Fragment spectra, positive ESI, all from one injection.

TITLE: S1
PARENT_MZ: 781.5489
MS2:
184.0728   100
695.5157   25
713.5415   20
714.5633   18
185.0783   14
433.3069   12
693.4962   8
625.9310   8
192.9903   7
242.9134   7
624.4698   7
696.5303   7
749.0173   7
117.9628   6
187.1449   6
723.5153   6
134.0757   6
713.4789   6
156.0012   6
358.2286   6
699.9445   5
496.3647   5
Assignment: Fragment formulas: 696.5303 C40H75NO6P+, 693.4962 C39H70N2O6P+, 192.9903 C5H6O6P+, 187.1449 C9H19N2O2+, 184.0728 C5H15NO4P+. Ion formula probably C43H78N2O8P+. Elutes at 10.2 min.

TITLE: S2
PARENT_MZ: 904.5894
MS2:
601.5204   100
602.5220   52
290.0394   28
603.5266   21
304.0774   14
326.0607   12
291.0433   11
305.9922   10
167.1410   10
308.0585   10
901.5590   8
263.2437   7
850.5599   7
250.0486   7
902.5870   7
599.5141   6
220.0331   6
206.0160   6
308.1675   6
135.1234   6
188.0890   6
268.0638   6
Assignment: Ion C47H87NO13P+, likely [M+H]+ of C47H86NO13P; structure open. Class: Glycerophospholipids. Elutes at 9.4 min.
Structure candidates for C47H86NO13P [M+H]+, most likely first: 0.10 CCCCCC=CCC=CCCCCCCCC(=O)OC(COC(=O)CCCCCCCC=CCCCCCCCC)COP(=O)(O)OCCNCC1(O)OCC(O)C(O)C1O (in silico); 0.90 none of these

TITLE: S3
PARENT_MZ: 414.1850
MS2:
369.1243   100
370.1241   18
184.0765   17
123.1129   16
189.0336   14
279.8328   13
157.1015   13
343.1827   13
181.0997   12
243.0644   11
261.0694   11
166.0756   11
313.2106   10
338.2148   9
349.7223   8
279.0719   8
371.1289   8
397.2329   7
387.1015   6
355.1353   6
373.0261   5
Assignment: By mass alone: 157.1015 C12H13+. Formula candidates: C22H28N3O3S+, score 0.23. Elutes at 6.8 min.

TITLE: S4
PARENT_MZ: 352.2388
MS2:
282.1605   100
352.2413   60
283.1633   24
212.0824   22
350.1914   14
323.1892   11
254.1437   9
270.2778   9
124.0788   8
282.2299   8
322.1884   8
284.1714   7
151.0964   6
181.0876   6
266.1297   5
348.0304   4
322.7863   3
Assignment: Formula candidates: C22H30N3O+, score 0.32. Elutes at 8.9 min.

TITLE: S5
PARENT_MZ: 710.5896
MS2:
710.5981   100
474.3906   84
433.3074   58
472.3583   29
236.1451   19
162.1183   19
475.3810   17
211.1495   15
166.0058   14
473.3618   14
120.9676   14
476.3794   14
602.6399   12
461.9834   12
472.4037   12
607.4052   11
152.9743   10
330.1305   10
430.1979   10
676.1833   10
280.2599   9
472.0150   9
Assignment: Ion formula probably C42H80NO7+. This scan alone may not settle the call. Elutes at 10.3 min.

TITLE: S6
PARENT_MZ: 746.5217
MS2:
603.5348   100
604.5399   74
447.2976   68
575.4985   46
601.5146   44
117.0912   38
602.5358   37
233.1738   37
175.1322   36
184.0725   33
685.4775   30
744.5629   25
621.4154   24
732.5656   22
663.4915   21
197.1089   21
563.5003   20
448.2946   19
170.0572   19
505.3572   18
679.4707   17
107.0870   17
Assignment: No annotation. Elutes at 8.6 min.

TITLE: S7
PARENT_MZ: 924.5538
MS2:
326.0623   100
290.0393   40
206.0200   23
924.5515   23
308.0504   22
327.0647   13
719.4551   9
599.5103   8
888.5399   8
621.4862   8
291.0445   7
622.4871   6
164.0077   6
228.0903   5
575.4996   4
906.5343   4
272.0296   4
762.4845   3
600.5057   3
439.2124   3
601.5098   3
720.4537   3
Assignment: Ion C47H84NNaO13P+, likely [M+Na]+ of C47H84NO13P; structure open. Class: Glycerophospholipids. Elutes at 8.8 min.
Structure candidates for C47H84NO13P [M+Na]+, most likely first: 0.17 CCCCCC=CCC=CCC=CCC=CCCCC(=O)OC(COC(=O)CCCCCCCCCCCCCCC)COP(=O)(O)OCCNCC1(O)OCC(O)C(O)C1O; 0.05 CCCCCC=CCC=CCCCCCCCC(=O)OCC(COP(=O)(O)OCCNCC1(O)OCC(O)C(O)C1O)OC(=O)CCCCCCCC=CCC=CCCCCC (in silico); 0.78 none of these

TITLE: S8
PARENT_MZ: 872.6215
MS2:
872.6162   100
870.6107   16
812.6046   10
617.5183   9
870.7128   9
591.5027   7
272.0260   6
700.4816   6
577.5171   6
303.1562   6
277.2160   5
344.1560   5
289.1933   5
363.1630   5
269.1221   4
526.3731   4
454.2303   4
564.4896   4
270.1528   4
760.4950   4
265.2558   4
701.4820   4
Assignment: Precursor loses C2H4O2 to 812.6046. Elutes at 9.9 min.

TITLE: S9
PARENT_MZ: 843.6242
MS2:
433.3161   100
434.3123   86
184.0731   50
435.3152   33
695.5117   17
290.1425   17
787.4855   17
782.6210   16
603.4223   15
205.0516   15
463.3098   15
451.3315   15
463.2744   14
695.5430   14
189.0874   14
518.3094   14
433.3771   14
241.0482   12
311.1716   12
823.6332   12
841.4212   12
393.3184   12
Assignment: Ion formula probably C46H88N2O9P+. Elutes at 7.8 min.

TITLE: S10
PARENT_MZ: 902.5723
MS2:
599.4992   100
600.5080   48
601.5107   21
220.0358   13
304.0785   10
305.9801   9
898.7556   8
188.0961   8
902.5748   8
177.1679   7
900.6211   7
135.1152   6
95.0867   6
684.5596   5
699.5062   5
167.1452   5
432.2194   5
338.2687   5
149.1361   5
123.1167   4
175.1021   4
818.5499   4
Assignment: Ion formula probably C47H85NO13P+. Elutes at 9.1 min.

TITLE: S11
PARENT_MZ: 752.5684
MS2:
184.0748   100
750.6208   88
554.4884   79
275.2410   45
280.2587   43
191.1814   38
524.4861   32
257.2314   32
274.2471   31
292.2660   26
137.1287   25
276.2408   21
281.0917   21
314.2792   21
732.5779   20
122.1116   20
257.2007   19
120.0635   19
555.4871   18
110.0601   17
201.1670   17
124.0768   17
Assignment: By mass alone: 124.0768 C7H10NO+. Elutes at 8.3 min.

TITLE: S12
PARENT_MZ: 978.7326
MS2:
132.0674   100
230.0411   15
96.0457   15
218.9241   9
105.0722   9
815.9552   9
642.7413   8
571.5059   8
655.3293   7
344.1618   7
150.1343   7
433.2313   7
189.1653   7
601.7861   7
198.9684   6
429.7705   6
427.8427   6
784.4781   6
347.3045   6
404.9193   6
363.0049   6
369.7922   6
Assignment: No annotation. Elutes at 12.3 min.

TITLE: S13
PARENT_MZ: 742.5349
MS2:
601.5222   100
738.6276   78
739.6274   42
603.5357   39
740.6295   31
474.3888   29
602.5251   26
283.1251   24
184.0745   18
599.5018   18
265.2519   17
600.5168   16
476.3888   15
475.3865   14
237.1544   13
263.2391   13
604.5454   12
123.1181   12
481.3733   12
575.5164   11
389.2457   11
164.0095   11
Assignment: Peaks explained: 603.5357 C39H71O4+, 601.5222 C39H69O4+. Ion formula probably C41H77NO8P+. Class: Glycerophospholipids. Elutes at 8.6 min.

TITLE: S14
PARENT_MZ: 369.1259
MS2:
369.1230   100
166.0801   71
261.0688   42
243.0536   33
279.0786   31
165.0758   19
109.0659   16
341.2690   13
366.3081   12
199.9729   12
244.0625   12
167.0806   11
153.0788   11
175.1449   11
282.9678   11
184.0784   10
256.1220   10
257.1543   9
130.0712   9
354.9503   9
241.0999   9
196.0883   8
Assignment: Ion C21H22O4P+, likely [M+H]+ of C21H21O4P; structure open. Some main peaks are unassigned, so the spectrum may be mixed. Elutes at 6.9 min.

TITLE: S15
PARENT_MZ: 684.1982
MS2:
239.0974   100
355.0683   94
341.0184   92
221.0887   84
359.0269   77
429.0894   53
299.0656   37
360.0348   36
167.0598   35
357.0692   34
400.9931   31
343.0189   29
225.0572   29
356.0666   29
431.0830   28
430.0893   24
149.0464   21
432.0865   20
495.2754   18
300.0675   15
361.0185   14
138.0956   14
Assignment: Likely siloxane background ion. This scan alone may not settle the call. Elutes at 10.8 min.

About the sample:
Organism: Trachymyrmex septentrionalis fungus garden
MS platform: maXis
Latitude and longitude as deposited: 34.68 N, 78.60 W
Extract: dichloromethane-methanol 2:1
Material: fungus garden
Method: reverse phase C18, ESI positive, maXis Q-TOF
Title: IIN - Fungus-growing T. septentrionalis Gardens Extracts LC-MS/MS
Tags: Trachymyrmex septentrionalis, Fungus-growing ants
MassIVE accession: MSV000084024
